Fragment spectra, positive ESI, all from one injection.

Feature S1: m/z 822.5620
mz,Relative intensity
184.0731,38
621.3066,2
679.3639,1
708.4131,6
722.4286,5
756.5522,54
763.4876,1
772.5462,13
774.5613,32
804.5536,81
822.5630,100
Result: Probably PC 38:6;O, C46H80NO9P, as [M+H]+. RT 4.7 min.
Peak formulas, by exact mass: 184.0731 C5H15NO4P+; 756.5522 C42H79NO8P+ (C4H2O lost); 772.5462 C42H79NO9P+ (C4H2 lost); 804.5536 C46H79NO8P+ (H2O lost); 822.5630 C46H81NO9P+ precursor

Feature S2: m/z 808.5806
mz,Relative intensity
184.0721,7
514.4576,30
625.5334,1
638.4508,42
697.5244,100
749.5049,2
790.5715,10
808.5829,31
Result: Best ion formula, uncertain: C46H83NO8P+. A better scan would help confirm this. RT 5.2 min.

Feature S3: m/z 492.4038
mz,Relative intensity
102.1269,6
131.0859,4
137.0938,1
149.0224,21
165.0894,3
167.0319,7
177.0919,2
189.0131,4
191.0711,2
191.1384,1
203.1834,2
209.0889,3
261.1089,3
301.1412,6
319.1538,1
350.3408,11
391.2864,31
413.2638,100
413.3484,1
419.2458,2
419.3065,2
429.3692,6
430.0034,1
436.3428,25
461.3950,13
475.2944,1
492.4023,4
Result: Best ion formula, uncertain: C30H54NO4+. A better scan would help confirm this. RT 5.2 min.

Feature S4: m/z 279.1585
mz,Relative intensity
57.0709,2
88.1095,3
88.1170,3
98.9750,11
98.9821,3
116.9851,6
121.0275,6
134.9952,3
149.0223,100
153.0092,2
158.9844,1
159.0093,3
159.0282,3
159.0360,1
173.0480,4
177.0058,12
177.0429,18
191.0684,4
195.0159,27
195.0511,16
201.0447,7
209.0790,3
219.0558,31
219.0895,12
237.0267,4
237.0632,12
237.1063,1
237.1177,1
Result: C16H23O4+; most likely C16H22O4 as [M+H]+. No structure assigned. RT 5.1 min.

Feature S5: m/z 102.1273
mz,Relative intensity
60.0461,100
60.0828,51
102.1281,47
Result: Best ion formula, uncertain: C6H16N+. Some main peaks are unassigned, so the spectrum may be mixed. RT 5.1 min.

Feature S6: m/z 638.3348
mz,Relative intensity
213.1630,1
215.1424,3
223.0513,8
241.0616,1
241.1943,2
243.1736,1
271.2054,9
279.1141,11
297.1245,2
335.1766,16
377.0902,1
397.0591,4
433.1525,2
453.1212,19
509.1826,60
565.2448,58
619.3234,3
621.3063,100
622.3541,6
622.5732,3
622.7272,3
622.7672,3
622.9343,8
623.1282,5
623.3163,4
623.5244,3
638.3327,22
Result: Best ion formula, uncertain: C33H54NO7P2+. RT 4.9 min.
Peak formulas, by exact mass: 223.0513 C11H12O3P+; 271.2054 C19H27O+; 279.1141 C15H20O3P+; 335.1766 C19H28O3P+; 453.1212 C21H27O7P2+; 509.1826 C25H35O7P2+; 565.2448 C29H43O7P2+ (C4H11N lost); 621.3063 C33H51O7P2+ (NH3 lost); 638.3327 C33H54NO7P2+ precursor
Structure candidates for C33H50O7P2 [M+NH4]+, most likely first: 0.39 CC(C)(C)c1ccc(OP2OCC3(CO2)COP(=O)(Oc2ccc(C(C)(C)C)cc2C(C)(C)C)OC3)c(C(C)(C)C)c1; 0.61 not listed

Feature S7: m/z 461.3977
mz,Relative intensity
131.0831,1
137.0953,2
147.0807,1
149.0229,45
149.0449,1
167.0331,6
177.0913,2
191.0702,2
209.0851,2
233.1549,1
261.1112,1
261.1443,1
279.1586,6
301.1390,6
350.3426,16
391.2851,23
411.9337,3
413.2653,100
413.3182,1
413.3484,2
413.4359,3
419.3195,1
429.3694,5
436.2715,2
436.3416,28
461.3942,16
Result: Best ion formula, uncertain: C30H53O3+. A better scan would help confirm this. Some main peaks are unassigned, so the spectrum may be mixed. RT 5.2 min.

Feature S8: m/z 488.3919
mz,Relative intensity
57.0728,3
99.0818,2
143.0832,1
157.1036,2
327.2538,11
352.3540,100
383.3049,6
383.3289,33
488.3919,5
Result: Best ion formula, uncertain: C27H54NO6+. A better scan would help confirm this. RT 5.2 min.

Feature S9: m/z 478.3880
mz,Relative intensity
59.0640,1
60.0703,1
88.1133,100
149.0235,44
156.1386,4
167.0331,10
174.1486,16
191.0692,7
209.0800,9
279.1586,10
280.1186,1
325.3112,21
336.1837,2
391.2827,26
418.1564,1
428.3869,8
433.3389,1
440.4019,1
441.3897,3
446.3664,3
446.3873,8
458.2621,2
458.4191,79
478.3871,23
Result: Best ion formula, uncertain: C29H52NO4+. A better scan would help confirm this. RT 5.1 min.

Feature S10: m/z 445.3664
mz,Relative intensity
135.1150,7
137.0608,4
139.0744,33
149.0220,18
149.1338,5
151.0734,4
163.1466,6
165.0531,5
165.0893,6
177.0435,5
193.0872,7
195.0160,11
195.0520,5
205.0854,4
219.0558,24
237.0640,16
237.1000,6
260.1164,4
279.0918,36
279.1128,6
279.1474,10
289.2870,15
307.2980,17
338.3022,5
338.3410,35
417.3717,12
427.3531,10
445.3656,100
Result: C29H49O3+; most likely C29H48O3 as [M+H]+. No structure assigned. RT 5.1 min.

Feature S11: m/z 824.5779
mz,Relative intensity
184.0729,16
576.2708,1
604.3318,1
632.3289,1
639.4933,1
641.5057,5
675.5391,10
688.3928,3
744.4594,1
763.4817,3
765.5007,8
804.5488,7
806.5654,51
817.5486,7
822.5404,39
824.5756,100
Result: A weak lead: PC 38:5;O, C46H82NO9P, [M+H]+. A better scan would help confirm this. RT 5.2 min.
Peak formulas, by exact mass: 184.0729 C5H15NO4P+; 641.5057 C41H70O3P+; 765.5007 C43H74O9P+ (C3H9N lost); 806.5654 C46H81NO8P+ (H2O lost); 824.5756 C46H83NO9P+ precursor

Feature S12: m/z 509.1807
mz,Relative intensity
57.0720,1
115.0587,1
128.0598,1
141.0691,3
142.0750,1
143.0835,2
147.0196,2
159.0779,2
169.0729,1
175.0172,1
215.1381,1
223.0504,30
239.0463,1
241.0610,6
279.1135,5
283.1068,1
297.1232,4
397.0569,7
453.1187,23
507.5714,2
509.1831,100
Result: Neutral losses: C4H8 to 453.1187. By mass alone: 141.0691 C11H9+. Formula: undetermined. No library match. RT 4.7 min.

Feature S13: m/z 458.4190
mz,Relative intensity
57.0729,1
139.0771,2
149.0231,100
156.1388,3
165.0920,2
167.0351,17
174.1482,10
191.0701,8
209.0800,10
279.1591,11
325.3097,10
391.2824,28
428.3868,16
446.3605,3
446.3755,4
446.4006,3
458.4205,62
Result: Best ion formula, uncertain: C27H56NO4+. A better scan would help confirm this. RT 5.1 min.

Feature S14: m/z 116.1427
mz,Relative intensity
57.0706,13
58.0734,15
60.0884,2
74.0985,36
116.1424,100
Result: Best ion formula, uncertain: C7H18N+. A better scan would help confirm this. RT 5.2 min.

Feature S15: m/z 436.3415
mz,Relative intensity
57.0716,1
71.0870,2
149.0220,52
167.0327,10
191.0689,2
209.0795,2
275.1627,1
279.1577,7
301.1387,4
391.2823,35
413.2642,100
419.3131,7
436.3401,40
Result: The ion is C26H46NO4+. A better scan would help confirm this. RT 5.0 min.

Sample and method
Organism: Homo sapiens
Study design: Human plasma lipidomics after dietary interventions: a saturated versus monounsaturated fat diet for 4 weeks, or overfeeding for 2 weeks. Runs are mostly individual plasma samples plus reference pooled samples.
Run details: material: plasma
Study: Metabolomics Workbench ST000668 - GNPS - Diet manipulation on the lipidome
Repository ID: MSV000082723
